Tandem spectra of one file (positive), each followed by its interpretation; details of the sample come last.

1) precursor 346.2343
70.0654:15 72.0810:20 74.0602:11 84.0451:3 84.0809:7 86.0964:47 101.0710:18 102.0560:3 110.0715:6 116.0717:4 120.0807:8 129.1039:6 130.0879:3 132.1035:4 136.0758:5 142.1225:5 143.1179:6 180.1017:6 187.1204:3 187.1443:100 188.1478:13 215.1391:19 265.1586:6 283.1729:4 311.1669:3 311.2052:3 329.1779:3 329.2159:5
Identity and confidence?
Tentatively Thr-Leu-Ile, CCC(C)C(NC(=O)C(CC(C)C)NC(=O)C(N)C(C)O)C(=O)O or a related isomer (C16H31N3O5, [M+H]+). Likely class: Polypeptides. Confidence 0.52. Retention time: 126 s.
Ranked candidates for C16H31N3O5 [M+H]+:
- Thr-Ile-Ile, CCC(C)C(NC(=O)C(NC(=O)C(N)C(C)O)C(C)CC)C(=O)O, p=0.18
- Thr-Leu-Ile, CCC(C)C(NC(=O)C(CC(C)C)NC(=O)C(N)C(C)O)C(=O)O, p=0.05
- Thr-Ile-Leu, CCC(C)C(NC(=O)C(N)C(C)O)C(=O)NC(CC(C)C)C(=O)O, p=0.04
- something else, p=0.73

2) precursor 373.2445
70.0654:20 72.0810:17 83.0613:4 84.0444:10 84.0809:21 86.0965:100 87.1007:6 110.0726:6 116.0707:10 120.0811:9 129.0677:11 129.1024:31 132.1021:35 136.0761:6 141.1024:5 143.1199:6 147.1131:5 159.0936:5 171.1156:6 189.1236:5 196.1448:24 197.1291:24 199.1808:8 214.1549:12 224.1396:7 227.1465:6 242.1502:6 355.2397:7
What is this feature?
Main product ions: 196.1448 C10H18N3O+, 132.1021 C6H14NO2+, 129.1024 C6H13N2O+, 86.0965 C5H12N+. Tentatively Gln-Leu-Ile, CCC(C)C(NC(=O)C(CC(C)C)NC(=O)C(N)CCC(N)=O)C(=O)O or a related isomer (C17H32N4O5, [M+H]+). Confidence 0.52. Retention time: 127 s.
Ranked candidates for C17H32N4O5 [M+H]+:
- Gln-Ile-Leu, CCC(C)C(NC(=O)C(N)CCC(N)=O)C(=O)NC(CC(C)C)C(=O)O, p=0.08
- Gln-Leu-Ile, CCC(C)C(NC(=O)C(CC(C)C)NC(=O)C(N)CCC(N)=O)C(=O)O, p=0.05
- Gln-Leu-Leu, CC(C)CC(NC(=O)C(CC(C)C)NC(=O)C(N)CCC(N)=O)C(=O)O, p=0.05
- something else, p=0.82

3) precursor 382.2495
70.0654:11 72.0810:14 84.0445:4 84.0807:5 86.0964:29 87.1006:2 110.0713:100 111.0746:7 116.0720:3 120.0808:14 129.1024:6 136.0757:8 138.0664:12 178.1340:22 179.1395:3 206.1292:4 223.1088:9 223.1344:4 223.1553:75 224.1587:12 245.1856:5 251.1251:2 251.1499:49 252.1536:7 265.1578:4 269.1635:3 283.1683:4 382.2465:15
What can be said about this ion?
Fragments with one fitting formula: 120.0808 C8H10N+, 86.0964 C5H12N+, 84.0807 C5H10N+, 72.0810 C4H10N+, 70.0654 C4H8N+. Possible markers: 86.0964 (leucine or isoleucine immonium). Retention time: 127 s.

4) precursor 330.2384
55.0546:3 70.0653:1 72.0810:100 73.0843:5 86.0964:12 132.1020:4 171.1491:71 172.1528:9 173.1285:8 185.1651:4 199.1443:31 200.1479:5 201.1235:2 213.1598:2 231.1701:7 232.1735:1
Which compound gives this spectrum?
Fragments: 231.1701 C11H23N2O3+, 199.1443 C10H19N2O2+, 173.1285 C8H17N2O2+, 171.1491 C9H19N2O+, 86.0964 C5H12N+, 72.0810 C4H10N+. Likely formula C16H31N3O4 ([M+H]+, ion C16H32N3O4+). Confidence 0.99. Retention time: 128 s.
Ranked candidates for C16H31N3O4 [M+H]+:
- Val-Val-Leu, CC(C)CC(NC(=O)C(NC(=O)C(N)C(C)C)C(C)C)C(=O)O, p=0.29
- Val-Val-Ile, CCC(C)C(NC(=O)C(NC(=O)C(N)C(C)C)C(C)C)C(=O)O, p=0.18
- something else, p=0.53

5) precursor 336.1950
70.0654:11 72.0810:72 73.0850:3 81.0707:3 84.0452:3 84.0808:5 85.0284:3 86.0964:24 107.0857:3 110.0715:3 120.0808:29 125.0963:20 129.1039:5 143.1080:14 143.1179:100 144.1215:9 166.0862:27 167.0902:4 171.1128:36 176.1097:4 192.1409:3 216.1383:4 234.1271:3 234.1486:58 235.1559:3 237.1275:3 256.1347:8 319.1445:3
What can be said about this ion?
Fragments with one fitting formula: 120.0808 C8H10N+, 86.0964 C5H12N+, 84.0808 C5H10N+, 72.0810 C4H10N+, 70.0654 C4H8N+. Possible markers: 120.0808 (phenylalanine immonium), 86.0964 (leucine or isoleucine immonium). Tentative formulas, best first: C14H30N3O4S+ 0.17. Retention time: 129 s.

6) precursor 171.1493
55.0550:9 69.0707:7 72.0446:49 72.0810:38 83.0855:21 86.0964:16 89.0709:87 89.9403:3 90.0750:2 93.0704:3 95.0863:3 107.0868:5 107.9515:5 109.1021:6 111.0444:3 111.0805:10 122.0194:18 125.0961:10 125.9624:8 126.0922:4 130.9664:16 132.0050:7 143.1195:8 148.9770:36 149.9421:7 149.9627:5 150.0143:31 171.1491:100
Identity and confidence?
Peaks explained: 111.0805 C7H11O+, 89.0709 C3H9N2O+, 86.0964 C5H12N+, 83.0855 C6H11+, 72.0810 C4H10N+, 72.0446 C3H6NO+. Tentatively 3-Cyclohexyl-1,1-dimethylurea, CN(C)C(=O)NC1CCCCC1 (C9H18N2O, [M+H]+). Confidence 0.60. Retention time: 130 s.
Ranked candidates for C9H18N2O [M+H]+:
- 3-Cyclohexyl-1,1-dimethylurea, CN(C)C(=O)NC1CCCCC1, p=0.60
- something else, p=0.40

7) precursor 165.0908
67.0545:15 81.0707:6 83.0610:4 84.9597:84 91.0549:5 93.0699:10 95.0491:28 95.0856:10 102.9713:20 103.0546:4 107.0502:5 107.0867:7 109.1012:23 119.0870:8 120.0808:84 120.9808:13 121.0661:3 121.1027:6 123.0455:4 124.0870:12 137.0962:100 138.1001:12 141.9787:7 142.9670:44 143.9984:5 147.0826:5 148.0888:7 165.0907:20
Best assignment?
Mass differences fit CO to 137.0962. Fragments with one fitting formula: 120.0808 C8H10N+, 109.1012 C8H13+, 107.0502 C7H7O+, 95.0856 C7H11+, 93.0699 C7H9+, 81.0707 C6H9+, 67.0545 C5H7+. Possible markers: 120.0808 (phenylalanine immonium). Retention time: 131 s.

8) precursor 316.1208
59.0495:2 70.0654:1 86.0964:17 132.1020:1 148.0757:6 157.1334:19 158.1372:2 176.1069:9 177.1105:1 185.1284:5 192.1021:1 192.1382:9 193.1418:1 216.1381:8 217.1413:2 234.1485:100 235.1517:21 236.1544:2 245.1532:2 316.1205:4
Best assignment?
Best ion formula, uncertain: C14H22NO5S+. Confidence 0.58. Retention time: 131 s.

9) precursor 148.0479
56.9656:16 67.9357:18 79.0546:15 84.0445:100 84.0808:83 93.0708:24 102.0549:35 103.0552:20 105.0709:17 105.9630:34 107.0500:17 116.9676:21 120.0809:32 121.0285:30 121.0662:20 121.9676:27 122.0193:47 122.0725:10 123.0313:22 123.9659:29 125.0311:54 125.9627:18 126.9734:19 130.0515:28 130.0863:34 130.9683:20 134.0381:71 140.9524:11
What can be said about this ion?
Fragments with one fitting formula: 102.0549 C4H8NO2+, 84.0445 C4H6NO+, 79.0546 C6H7+. Possible markers: 84.0445 (glutamate or glutamine fragment). Retention time: 133 s.

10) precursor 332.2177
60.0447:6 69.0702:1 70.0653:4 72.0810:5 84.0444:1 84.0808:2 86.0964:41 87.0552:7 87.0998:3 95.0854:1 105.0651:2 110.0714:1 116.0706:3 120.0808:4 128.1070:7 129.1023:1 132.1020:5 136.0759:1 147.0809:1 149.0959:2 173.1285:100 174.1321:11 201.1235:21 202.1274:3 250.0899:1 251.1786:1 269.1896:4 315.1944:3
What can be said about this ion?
Main product ions: 173.1285 C8H17N2O2+, 86.0964 C5H12N+. Tentatively Ser-Ile-Leu, CCC(C)C(NC(=O)C(N)CO)C(=O)NC(CC(C)C)C(=O)O or a related isomer (C15H29N3O5, [M+H]+). Likely class: Carboxylic acids and derivatives. Confidence 0.51. Retention time: 133 s.

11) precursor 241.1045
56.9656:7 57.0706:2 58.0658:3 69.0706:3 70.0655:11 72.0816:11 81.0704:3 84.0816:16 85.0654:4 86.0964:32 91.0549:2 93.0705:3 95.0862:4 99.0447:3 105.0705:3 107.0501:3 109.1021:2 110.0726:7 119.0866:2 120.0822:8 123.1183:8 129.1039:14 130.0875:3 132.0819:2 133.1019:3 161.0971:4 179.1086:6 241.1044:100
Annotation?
Fragments with one fitting formula: 105.0705 C8H9+, 99.0447 C5H7O2+, 95.0862 C7H11+, 86.0964 C5H12N+, 85.0654 C5H9O+, 81.0704 C6H9+, 70.0655 C4H8N+, 69.0706 C5H9+. Possible markers: 86.0964 (leucine or isoleucine immonium), 70.0655 (proline immonium). Retention time: 134 s.

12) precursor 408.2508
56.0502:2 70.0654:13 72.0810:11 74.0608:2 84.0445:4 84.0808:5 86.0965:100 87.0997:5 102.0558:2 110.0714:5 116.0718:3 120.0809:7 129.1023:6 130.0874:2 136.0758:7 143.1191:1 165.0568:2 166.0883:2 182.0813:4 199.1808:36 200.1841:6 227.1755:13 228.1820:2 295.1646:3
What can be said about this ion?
Tentatively Leu-Ile-Tyr, CCC(C)C(NC(=O)C(N)CC(C)C)C(=O)NC(Cc1ccc(O)cc1)C(=O)O or a related isomer (C21H33N3O5, [M+H]+). Likely class: Polypeptides. Confidence 0.52. Retention time: 134 s.
Ranked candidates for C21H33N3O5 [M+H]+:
- Leu-Ile-Tyr, CCC(C)C(NC(=O)C(N)CC(C)C)C(=O)NC(Cc1ccc(O)cc1)C(=O)O, p=0.05
- Leu-Leu-Tyr, CC(C)CC(N)C(=O)NC(CC(C)C)C(=O)NC(Cc1ccc(O)cc1)C(=O)O, p=0.05
- Ile-Ile-Tyr, CCC(C)C(N)C(=O)NC(C(=O)NC(Cc1ccc(O)cc1)C(=O)O)C(C)CC, p=0.03
- Ile-Leu-Tyr, CCC(C)C(N)C(=O)NC(CC(C)C)C(=O)NC(Cc1ccc(O)cc1)C(=O)O, p=0.03
- something else, p=0.84

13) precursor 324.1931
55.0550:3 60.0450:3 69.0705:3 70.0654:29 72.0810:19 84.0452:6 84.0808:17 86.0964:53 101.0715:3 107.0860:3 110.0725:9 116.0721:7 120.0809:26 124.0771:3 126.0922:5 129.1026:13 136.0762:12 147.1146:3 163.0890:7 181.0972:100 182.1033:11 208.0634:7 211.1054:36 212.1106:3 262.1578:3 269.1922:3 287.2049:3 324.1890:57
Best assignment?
Fragments with one fitting formula: 136.0762 C8H10NO+, 129.1026 C6H13N2O+, 120.0809 C8H10N+, 86.0964 C5H12N+, 84.0808 C5H10N+, 84.0452 C4H6NO+, 72.0810 C4H10N+, 70.0654 C4H8N+. Possible markers: 120.0809 (phenylalanine immonium), 86.0964 (leucine or isoleucine immonium), 84.0808 (lysine or pipecolate immonium). Retention time: 134 s.

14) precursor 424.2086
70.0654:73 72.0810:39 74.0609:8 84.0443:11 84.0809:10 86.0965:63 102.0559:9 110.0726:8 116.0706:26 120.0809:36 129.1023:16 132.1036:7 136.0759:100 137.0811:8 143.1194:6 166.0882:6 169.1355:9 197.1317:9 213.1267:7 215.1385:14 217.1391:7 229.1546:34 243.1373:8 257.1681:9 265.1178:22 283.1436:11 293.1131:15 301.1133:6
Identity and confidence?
Tentatively Tyr-Ile-Glu, CCC(C)C(NC(=O)C(N)Cc1ccc(O)cc1)C(=O)NC(CCC(=O)O)C(=O)O or a related isomer (C20H29N3O7, [M+H]+). Confidence 0.51. Retention time: 135 s.

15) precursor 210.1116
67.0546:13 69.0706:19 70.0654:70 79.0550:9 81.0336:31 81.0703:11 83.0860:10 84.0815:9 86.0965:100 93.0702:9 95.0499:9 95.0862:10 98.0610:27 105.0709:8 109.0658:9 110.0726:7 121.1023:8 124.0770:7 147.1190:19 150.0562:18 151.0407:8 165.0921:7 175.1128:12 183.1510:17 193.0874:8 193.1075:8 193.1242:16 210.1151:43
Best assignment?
Mass differences fit C5H7NO3 to 81.0703. Likely formula C11H15NO3 ([M+H]+, ion C11H16NO3+). Confidence 0.74. Retention time: 135 s.

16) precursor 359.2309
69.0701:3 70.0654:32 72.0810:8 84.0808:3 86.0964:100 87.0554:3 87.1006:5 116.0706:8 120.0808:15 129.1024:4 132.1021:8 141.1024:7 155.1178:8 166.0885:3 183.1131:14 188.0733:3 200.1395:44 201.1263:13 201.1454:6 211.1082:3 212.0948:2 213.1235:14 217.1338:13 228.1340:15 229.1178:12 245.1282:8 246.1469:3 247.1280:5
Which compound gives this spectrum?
Tentatively Leu-Asn-Ile, CCC(C)C(NC(=O)C(CC(N)=O)NC(=O)C(N)CC(C)C)C(=O)O or a related isomer (C16H30N4O5, [M+H]+). Confidence 0.51. Retention time: 136 s.
Ranked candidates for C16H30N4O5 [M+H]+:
- Leu-Asn-Ile, CCC(C)C(NC(=O)C(CC(N)=O)NC(=O)C(N)CC(C)C)C(=O)O, p=0.17
- Ile-Asn-Ile, CCC(C)C(N)C(=O)NC(CC(N)=O)C(=O)NC(C(=O)O)C(C)CC, p=0.12
- Ile-Asn-Leu, CCC(C)C(N)C(=O)NC(CC(N)=O)C(=O)NC(CC(C)C)C(=O)O, p=0.07
- Leu-Asn-Leu, CC(C)CC(N)C(=O)NC(CC(N)=O)C(=O)NC(CC(C)C)C(=O)O, p=0.06
- something else, p=0.58

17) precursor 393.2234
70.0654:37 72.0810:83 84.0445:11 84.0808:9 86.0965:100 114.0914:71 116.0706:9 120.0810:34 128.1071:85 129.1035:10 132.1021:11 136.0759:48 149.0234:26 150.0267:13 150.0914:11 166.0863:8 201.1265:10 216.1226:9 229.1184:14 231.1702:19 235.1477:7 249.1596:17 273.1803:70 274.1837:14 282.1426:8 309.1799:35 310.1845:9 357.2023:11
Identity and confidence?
Mass differences fit 2 H2O to 357.2023, C6H10O5 to 231.1702. Likely formula C17H32N2O8 ([M+H]+, ion C17H33N2O8+). Confidence 0.80. Retention time: 136 s.

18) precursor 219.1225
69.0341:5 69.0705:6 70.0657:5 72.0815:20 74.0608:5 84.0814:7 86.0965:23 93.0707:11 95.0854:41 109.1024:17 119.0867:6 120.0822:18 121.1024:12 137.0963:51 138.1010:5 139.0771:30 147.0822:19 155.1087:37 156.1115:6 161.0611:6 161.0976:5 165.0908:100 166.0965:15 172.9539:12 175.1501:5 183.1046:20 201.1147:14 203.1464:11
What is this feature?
Mass differences fit 3 H2O to 165.0908. Fragments with one fitting formula: 95.0854 C7H11+, 93.0707 C7H9+, 86.0965 C5H12N+, 84.0814 C5H10N+, 74.0608 C3H8NO+, 72.0815 C4H10N+, 69.0705 C5H9+. Possible markers: 86.0965 (leucine or isoleucine immonium). Retention time: 136 s.

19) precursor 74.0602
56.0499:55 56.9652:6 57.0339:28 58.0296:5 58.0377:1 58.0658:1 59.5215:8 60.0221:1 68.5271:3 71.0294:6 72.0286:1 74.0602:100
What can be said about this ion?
Mass differences fit NH3 to 57.0339, H2O to 56.0499. Peaks explained: 57.0339 C3H5O+, 56.0499 C3H6N+. Composition C3H8NO+; not identified further. May be an in-source fragment. Confidence 1.00. Retention time: 136 s.

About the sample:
Organism: Mus musculus
Instrument: Q-Exactive
Preparation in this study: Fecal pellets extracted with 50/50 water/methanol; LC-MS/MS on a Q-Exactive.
This injection: medium: high-fat diet; material: feces; genotype: LDLR knockout; setting: On counter; treatment: room air control; latitude and longitude as deposited: 32.84 N, 117.26 W; dose: 8 weeks; cage: 3; time: collection 9; extract: 50/50 water/methanol
Data set: Mouse Fecal Metabolites
